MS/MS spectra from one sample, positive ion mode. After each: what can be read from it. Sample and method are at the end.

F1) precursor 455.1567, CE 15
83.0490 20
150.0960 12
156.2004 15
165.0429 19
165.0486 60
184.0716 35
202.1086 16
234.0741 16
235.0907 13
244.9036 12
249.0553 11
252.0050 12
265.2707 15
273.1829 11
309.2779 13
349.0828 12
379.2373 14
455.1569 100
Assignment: Formula: undetermined. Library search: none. It comes off at 530 s.

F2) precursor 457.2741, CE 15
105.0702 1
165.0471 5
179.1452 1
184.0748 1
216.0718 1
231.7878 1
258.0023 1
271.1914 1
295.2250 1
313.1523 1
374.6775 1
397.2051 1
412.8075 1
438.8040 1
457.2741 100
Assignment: Losses from the precursor: C6H10O5 to 295.2250. Formula: undetermined. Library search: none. It comes off at 528 s.

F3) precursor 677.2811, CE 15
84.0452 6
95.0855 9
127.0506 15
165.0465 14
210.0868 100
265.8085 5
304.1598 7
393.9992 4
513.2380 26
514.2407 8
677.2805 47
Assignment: Formula: undetermined. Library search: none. It comes off at 519 s.

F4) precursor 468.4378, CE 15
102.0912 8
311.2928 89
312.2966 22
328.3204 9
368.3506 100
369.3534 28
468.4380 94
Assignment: [M+H]+ of C29H57NO3; a weak lead is CCCCCCCCCCCCCCCCCC(=O)OCCN1C(C)(C)CC(O)CC1(C)C or something close to it. Class: Fatty Acyls. It comes off at 526 s.
Assigned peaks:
  468.4380 C29H58NO3+ precursor
  368.3506 C23H46NO2+
  328.3204 C20H42NO2+
  311.2928 C20H39O2+
  102.0912 C5H12NO+
Candidates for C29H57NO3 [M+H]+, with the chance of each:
  CCCCCCCCCCCCCCCCCC(=O)OCCN1C(C)(C)CC(O)CC1(C)C: 0.63
  other: 0.37

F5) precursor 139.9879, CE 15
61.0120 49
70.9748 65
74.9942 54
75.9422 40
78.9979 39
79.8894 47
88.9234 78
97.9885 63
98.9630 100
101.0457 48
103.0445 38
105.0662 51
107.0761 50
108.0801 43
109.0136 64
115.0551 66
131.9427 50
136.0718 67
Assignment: Formula: undetermined. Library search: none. It comes off at 530 s.

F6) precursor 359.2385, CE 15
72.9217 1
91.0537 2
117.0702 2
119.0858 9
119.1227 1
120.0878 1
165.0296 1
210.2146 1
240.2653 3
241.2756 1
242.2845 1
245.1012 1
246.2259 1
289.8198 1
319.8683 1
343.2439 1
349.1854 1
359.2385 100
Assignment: Ion C17H36NaO6+, likely [M+Na]+ of C17H36O6; structure open. This ion alone may not settle the call. It comes off at 506 s.
Assigned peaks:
  359.2385 C17H36NaO6+ precursor
  245.1012 C9H18NaO6+
  119.0858 C9H11+
  117.0702 C9H9+
  91.0537 C7H7+

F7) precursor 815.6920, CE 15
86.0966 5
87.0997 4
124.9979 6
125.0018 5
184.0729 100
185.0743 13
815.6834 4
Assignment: Likely the lipid SM 42:2;O2 (C47H93N2O6P, [M+H]+). The selected precursor is its M+2 isotope peak. It comes off at 524 s.

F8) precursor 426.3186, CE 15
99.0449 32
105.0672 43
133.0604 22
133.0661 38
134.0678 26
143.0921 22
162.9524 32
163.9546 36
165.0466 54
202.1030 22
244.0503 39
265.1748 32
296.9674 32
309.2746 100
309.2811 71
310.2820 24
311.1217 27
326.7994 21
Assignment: Formula: undetermined. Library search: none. It comes off at 499 s.

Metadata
Instrument: Waters SYNAPT G2-S
